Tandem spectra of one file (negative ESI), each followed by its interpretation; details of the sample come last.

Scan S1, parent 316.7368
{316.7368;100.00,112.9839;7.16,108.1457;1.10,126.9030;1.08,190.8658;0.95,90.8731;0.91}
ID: Reads as inorganic or metal-containing ion. Retention time: 16.8 min. Collision energy 25.

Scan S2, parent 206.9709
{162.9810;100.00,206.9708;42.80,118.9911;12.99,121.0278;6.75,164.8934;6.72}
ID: Reads as inorganic or metal-containing ion. This scan alone may not settle the call. Retention time: 16.8 min. Collision energy 25.

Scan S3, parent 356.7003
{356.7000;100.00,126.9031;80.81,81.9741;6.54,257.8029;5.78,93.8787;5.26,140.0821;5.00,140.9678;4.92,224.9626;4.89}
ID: Reads as inorganic or metal-containing ion. Retention time: 16.8 min. Collision energy 25.

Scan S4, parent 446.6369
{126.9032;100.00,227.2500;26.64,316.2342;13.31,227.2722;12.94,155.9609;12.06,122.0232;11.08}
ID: Reads as inorganic or metal-containing ion. This scan alone may not settle the call. Retention time: 16.8 min. Collision energy 25.

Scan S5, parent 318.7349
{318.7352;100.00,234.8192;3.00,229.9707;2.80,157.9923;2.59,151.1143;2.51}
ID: Reads as inorganic or metal-containing ion. This scan alone may not settle the call. Retention time: 16.8 min. Collision energy 25.

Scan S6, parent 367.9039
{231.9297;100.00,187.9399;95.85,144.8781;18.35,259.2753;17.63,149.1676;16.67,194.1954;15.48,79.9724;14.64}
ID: Reads as inorganic or metal-containing ion. Retention time: 16.8 min. Collision energy 25.

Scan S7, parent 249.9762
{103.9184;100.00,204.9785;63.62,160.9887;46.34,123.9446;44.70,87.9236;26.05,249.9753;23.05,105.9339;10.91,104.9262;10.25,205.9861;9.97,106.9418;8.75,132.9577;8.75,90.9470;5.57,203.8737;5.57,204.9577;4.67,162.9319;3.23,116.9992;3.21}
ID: Reads as inorganic or metal-containing ion. Retention time: 16.9 min. Collision energy 25.

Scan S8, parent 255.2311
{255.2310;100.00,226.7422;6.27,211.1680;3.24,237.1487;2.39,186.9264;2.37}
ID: Best ion formula, uncertain: C16H31O2-. May be an in-source fragment. Retention time: 16.9 min. Collision energy 25.

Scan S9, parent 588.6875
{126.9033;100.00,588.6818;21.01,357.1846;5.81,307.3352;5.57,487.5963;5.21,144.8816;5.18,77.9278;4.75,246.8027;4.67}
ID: Reads as inorganic or metal-containing ion. Retention time: 16.9 min. Collision energy 25.

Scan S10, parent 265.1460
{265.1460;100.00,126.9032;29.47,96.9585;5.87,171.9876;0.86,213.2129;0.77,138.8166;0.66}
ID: Best ion formula, uncertain: C12H25O4S-. This scan alone may not settle the call. Retention time: 16.9 min. Collision energy 25.

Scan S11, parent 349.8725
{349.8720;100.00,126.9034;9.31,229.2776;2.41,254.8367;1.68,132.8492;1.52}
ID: Reads as inorganic or metal-containing ion. Retention time: 16.9 min. Collision energy 25.

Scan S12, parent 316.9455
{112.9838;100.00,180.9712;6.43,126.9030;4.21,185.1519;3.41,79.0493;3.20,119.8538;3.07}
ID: Reads as salt cluster ion (C5HO6F6Na2-). The spectrum may be mixed. Retention time: 16.9 min. Collision energy 25.

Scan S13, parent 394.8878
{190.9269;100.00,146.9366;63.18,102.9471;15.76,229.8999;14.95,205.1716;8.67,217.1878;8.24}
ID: Reads as inorganic or metal-containing ion. Retention time: 16.9 min. Collision energy 25.

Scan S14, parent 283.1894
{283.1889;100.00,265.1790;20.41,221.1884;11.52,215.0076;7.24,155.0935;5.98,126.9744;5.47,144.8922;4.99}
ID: Likely formula C16H28O4 ([M-H]-, ion C16H27O4-). This scan alone may not settle the call. Retention time: 16.9 min. Collision energy 25.
Peak formulas, by exact mass: 221.1884: C15H25O- loss of CH2O3; 265.1790: C16H25O3- loss of H2O; 283.1889: precursor

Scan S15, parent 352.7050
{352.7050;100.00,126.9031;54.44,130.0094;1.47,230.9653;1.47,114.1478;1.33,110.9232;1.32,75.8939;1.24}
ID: Reads as inorganic or metal-containing ion. Retention time: 16.9 min. Collision energy 25.

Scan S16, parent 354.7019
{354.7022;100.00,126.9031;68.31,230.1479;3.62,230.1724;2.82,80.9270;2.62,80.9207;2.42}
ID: Reads as inorganic or metal-containing ion. This scan alone may not settle the call. Retention time: 16.9 min. Collision energy 25.

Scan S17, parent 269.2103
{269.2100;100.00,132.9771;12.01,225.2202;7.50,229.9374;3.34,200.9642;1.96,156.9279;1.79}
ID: Ion formula C16H29O3-; adduct and structure open. This scan alone may not settle the call. Retention time: 16.9 min. Collision energy 25.

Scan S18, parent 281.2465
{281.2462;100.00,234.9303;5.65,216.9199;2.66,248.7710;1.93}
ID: Ion formula C18H33O2-; adduct and structure open. May be an in-source fragment. Retention time: 16.9 min. Collision energy 25.

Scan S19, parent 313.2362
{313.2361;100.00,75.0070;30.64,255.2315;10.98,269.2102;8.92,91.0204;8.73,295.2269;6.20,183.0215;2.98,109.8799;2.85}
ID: Likely formula C18H34O4 ([M-H]-, ion C18H33O4-). Retention time: 16.9 min. Collision energy 25.

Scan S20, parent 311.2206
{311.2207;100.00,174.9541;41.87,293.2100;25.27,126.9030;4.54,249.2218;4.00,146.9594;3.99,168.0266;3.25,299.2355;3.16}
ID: Best ion formula, uncertain: C18H31O4-. Retention time: 16.9 min. Collision energy 25.

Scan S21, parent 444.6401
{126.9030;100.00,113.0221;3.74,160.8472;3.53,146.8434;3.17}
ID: Reads as inorganic or metal-containing ion. Retention time: 16.9 min. Collision energy 25.

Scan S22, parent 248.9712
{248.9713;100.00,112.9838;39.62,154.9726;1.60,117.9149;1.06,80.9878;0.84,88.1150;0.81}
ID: Reads as inorganic or metal-containing ion. The spectrum may be mixed. Retention time: 16.9 min. Collision energy 25.

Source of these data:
Acquired on: Thermo Q Exactive Plus Orbitrap
Study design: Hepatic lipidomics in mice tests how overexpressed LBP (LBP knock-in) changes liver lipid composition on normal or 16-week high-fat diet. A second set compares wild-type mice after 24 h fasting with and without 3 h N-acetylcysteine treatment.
Preparation in this study: Liver lipids extracted by MTBE/methanol/water, dried under nitrogen; reversed-phase C18 UPLC; Q Exactive Plus, positive and negative ESI, MS1 200-1800, HCD MS2; LipidSearch identification.
Method: negative mode, reversed phase C18
Run type: pooled QC
Sample: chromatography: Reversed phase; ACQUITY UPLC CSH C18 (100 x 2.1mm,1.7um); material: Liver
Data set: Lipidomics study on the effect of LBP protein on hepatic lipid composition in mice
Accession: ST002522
